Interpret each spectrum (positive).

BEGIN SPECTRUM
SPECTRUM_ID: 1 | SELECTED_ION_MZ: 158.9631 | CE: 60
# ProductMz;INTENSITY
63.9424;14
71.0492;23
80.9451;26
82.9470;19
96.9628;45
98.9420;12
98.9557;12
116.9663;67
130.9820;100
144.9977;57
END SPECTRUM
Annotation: Likely inorganic or metal-containing ion. The spectrum may be mixed. Elutes at 1.8 min.

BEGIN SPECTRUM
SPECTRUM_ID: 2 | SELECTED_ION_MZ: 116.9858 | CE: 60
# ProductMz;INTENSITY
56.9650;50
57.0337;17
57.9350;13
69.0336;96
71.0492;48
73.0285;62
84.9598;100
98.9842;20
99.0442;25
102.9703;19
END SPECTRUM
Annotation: Likely inorganic or metal-containing ion. A better scan would help confirm this. The spectrum may be mixed. Elutes at 1.8 min.

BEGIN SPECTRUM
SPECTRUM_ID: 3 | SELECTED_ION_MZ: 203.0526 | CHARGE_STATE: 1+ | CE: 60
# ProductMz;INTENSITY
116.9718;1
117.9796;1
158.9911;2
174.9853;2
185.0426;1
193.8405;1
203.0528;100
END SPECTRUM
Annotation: Ion formula probably C6H12NaO6+. A better scan would help confirm this. Elutes at 1.8 min.

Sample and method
Organism: Cormus domestica
Mass spectrometer: Thermo Q Exactive Orbitrap
Preparation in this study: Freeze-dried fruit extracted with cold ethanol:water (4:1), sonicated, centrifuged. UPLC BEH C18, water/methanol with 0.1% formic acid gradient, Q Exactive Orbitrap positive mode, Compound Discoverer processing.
Method: positive mode, data-dependent top5 MS2
Extract: ethanol:water 4:1
Time: T3 (ripening stage 3)
Material: fruit
This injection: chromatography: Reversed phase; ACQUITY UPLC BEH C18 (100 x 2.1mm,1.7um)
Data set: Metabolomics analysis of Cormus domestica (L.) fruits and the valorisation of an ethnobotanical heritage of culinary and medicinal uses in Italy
